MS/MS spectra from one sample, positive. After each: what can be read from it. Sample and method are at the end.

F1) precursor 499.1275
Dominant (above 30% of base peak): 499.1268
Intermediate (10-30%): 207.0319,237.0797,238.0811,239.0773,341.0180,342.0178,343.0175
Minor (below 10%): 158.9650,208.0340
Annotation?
Likely metal adduct ion. RT = 12.4 min

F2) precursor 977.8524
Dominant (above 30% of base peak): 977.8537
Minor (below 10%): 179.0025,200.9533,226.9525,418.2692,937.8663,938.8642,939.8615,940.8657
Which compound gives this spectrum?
Likely siloxane background ion. This scan alone may not settle the call. RT = 15.0 min

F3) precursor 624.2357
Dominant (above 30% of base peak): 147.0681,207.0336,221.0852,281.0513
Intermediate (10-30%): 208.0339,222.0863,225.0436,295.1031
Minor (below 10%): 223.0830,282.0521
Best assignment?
Likely siloxane background ion. RT = 15.3 min

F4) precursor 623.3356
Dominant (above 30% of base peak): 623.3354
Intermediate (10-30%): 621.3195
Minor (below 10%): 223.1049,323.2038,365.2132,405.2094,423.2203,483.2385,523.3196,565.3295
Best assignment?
C27H48N6NaO9+; most likely C27H48N6O9 as [M+Na]+. No structure assigned. Likely class: Macrolactams. RT = 5.8 min.
Chance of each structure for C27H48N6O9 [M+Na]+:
  deferrioxamine E, O=C1CCC(O)=NCCCCCN(O)C(=O)CCC(O)=NCCCCCN(O)C(=O)CCC(O)=NCCCCCN1O (0.30)
  none of these (0.70)

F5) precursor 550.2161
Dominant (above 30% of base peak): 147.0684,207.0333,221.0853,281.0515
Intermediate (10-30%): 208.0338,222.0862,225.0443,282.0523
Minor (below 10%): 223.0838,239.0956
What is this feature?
Likely siloxane background ion. RT = 14.5 min

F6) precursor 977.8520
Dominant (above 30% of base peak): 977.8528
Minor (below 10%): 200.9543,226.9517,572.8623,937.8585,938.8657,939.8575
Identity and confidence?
Likely siloxane background ion. This scan alone may not settle the call. RT = 13.3 min

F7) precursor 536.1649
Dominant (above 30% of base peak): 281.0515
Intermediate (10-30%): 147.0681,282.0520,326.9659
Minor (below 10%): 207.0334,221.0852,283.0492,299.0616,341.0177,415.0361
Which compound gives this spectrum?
Likely siloxane background ion. RT = 13.9 min

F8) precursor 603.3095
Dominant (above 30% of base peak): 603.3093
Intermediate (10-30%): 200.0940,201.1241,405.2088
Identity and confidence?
Tentative composition C27H44N6NaO8+. This ion alone may not settle the call. RT = 5.5 min

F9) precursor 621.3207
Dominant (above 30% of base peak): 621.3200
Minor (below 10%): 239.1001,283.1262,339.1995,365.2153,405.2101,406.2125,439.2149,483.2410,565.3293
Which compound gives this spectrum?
C27H46N6NaO9+; most likely C27H46N6O9 as [M+Na]+. No structure assigned. This scan alone may not settle the call. RT = 5.6 min.
Chance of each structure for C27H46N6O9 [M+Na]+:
  O=C1C=CC(=O)N(O)CCCCCNC(=O)CCC(=O)N(O)CCCCCNC(=O)CCC(=O)N(O)CCCCCN1 (in silico) (0.13)
  none of these (0.87)
Fragment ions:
  621.3200 precursor
  565.3293 C25H46N6NaO7+ loss of C2O2

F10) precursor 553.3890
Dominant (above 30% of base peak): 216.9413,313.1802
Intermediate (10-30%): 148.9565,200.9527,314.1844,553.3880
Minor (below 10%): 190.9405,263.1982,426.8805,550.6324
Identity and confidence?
Tentative composition C30H58NaO5S+. RT = 14.2 min.
Chance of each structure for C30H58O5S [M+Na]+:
  Didodecyl 3,3'-sulphinylbispropionate, CCCCCCCCCCCCOC(=O)CC[S+]([O-])CCC(=O)OCCCCCCCCCCCC (0.35)
  none of these (0.65)
Fragment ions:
  553.3880 precursor
  313.1802 C15H30NaO3S+
  263.1982 C15H28NaO2+

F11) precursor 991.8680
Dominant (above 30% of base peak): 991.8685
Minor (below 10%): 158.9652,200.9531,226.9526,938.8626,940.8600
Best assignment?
Likely siloxane background ion. This scan alone may not settle the call. RT = 14.8 min

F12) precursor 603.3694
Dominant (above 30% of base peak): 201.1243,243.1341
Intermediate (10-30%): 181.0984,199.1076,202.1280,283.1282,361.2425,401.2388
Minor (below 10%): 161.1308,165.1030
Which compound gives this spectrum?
Likely CC(=O)NCCCCCN(O)C(=O)CCC(=O)NCCCCCN(O)C(=O)CCC(=O)NCCCCCN(O)C(C)=O or a close isomer (C27H50N6O9, [M+H]+). Likely class: Fatty Acyls. RT = 5.7 min.
Chance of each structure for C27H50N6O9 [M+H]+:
  CC(=O)NCCCCCN(O)C(=O)CCC(=O)NCCCCCN(O)C(=O)CCC(=O)NCCCCCN(O)C(C)=O (0.18)
  none of these (0.82)
Fragment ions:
  201.1243 C9H17N2O3+
  199.1076 C9H15N2O3+
  181.0984 C9H13N2O2+
  165.1030 C9H13N2O+
  161.1308 C7H17N2O2+

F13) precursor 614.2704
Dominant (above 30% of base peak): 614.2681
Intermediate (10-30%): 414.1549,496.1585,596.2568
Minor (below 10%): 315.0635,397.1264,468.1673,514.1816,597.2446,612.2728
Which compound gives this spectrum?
Candidate ion formulas, none certain: C34H39F3NO6+ (score 0.42, explains 95%); C31H40N3O10+ (score 0.12, explains 95%). Mass differences fit NH3 to 597.2446. RT = 2.3 min

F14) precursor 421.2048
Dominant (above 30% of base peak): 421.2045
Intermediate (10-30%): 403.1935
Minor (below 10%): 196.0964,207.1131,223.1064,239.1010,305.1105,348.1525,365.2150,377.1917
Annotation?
Candidate ion formulas, none certain: C18H30N4NaO6+ (score 0.14, explains 92%). RT = 4.6 min

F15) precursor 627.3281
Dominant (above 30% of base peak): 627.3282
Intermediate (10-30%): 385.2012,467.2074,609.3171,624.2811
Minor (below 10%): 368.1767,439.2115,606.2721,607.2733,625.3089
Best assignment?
Mass differences fit H2O to 609.3171. RT = 3.8 min

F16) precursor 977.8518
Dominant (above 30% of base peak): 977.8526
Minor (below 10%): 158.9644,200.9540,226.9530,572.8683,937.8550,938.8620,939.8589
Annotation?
Likely siloxane background ion. This scan alone may not settle the call. RT = 14.3 min

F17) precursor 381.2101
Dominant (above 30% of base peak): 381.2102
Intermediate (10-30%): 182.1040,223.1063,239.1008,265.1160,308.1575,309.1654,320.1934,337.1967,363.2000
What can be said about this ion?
Candidate ion formulas, none certain: C16H30N4NaO5+ (score 0.09, explains 100%). Mass differences fit H2O to 363.2000. RT = 4.2 min

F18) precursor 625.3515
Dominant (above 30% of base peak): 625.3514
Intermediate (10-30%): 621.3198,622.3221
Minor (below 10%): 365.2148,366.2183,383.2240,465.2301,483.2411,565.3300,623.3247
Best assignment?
The ion is C27H50N6NaO9+. This ion alone may not settle the call. RT = 5.7 min

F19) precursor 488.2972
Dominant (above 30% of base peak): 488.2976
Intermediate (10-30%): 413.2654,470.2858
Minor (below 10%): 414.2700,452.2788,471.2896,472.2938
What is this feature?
Likely glycocholic acid, CC(CCC(=O)NCC(=O)O)C1CCC2C3C(O)CC4CC(O)CCC4(C)C3CC(O)C12C or a close isomer (C26H43NO6, [M+Na]+). Likely class: Steroids and steroid derivatives. RT = 10.0 min.
Chance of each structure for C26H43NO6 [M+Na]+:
  glycocholic acid, CC(CCC(=O)NCC(=O)O)C1CCC2C3C(O)CC4CC(O)CCC4(C)C3CC(O)C12C (0.39)
  CC(CCC(=O)NCC(=O)O)C1CCC2C3CC(O)C4CC(O)CCC4(C)C3CC(O)C12C (0.11)
  CC(CCC(=O)NCC(=O)O)C1CCC2C3(O)CCC4CC(O)CCC4(C)C3CC(O)C12C (0.05)
  none of these (0.45)
Fragment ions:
  488.2976 precursor
  470.2858 C26H41NNaO5+ loss of H2O
  413.2654 C24H38NaO4+ loss of C2H5NO2

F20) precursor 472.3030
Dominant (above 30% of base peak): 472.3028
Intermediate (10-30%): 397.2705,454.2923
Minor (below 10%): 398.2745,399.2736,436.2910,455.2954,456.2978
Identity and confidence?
[M+Na]+ of C26H43NO5; best candidate, uncertain: glycodeoxycholic acid, CC(CCC(=O)NCC(=O)O)C1CCC2C3CCC4CC(O)CCC4(C)C3CC(O)C12C. Likely class: Steroids and steroid derivatives. RT = 10.7 min.
Chance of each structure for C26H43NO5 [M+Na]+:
  glycodeoxycholic acid, CC(CCC(=O)NCC(=O)O)C1CCC2C3CCC4CC(O)CCC4(C)C3CC(O)C12C (0.68)
  Glycoursodeoxycholic acid, CC(CCC(=O)NCC(=O)O)C1CCC2C3C(O)CC4CC(O)CCC4(C)C3CCC12C (0.04)
  Glycohyodeoxycholic acid, CC(CCC(=O)NCC(=O)O)C1CCC2C3CC(O)C4CC(O)CCC4(C)C3CCC12C (0.04)
  none of these (0.24)
Fragment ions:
  472.3028 precursor
  454.2923 C26H41NNaO4+ loss of H2O
  397.2705 C24H38NaO3+ loss of C2H5NO2

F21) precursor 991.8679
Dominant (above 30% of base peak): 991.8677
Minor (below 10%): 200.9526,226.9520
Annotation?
Likely siloxane background ion. This scan alone may not settle the call. RT = 14.9 min

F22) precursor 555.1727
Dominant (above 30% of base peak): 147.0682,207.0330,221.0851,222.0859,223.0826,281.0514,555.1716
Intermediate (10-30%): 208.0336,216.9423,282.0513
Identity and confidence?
Likely siloxane background ion. RT = 14.5 min

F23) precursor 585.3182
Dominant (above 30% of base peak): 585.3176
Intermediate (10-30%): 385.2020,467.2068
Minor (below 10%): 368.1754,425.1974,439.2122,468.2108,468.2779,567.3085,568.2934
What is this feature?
Candidate ion formulas, none certain: C32H45N2O8+ (score 0.24, explains 100%); C38H41N4O2+ (score 0.18, explains 96%); C29H49N2O8S+ (score 0.13, explains 100%). Mass differences fit NH3 to 568.2934, H2O to 567.3085. RT = 2.2 min

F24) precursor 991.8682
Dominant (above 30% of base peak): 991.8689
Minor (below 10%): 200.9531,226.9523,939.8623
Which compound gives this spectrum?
Likely siloxane background ion. This scan alone may not settle the call. RT = 15.1 min

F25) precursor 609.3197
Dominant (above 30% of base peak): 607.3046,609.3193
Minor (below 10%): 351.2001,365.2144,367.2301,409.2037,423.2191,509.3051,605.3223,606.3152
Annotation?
Tentative composition C26H46N6NaO9+. RT = 5.3 min

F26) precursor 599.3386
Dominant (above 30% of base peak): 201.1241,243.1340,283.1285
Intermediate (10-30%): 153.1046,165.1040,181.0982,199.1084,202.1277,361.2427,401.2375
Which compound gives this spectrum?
C27H47N6O9+; most likely C27H46N6O9 as [M+H]+. No structure assigned. Likely class: Macrolactams. RT = 5.7 min.
Chance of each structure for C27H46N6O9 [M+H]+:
  O=C1CCC(=O)N(O)CCCCCNC(=O)CCC(=O)N(O)CCCCCNC(=O)CCC(=O)N(O)CCCC=CN1 (in silico) (0.15)
  none of these (0.85)
Fragment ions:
  201.1241 C9H17N2O3+
  199.1084 C9H15N2O3+
  181.0982 C9H13N2O2+
  165.1040 C9H13N2O+
  153.1046 C8H13N2O+

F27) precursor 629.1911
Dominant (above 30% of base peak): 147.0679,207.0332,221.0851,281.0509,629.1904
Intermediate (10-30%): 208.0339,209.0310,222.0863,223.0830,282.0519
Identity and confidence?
Likely siloxane background ion. RT = 15.3 min

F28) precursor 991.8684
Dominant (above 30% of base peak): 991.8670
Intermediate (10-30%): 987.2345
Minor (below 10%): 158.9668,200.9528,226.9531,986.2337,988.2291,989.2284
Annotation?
Likely siloxane background ion. This scan alone may not settle the call. RT = 15.5 min

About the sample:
Organism or sample type: Streptomyces
Acquired on: Bruker maXis ESI Quadrupole TOF
Study design: Extracts of many Streptomyces strains, mostly insect-associated, were profiled by untargeted LC-MS metabolomics to compare chemical diversity. Each run is a different strain grown on agar, so the design is a strain survey without defined replicate groups.
Extract: methanol, solid phase extraction
Medium: YPM agar
Material: agar culture extract
Keywords: Streptomyces, Insect-associated
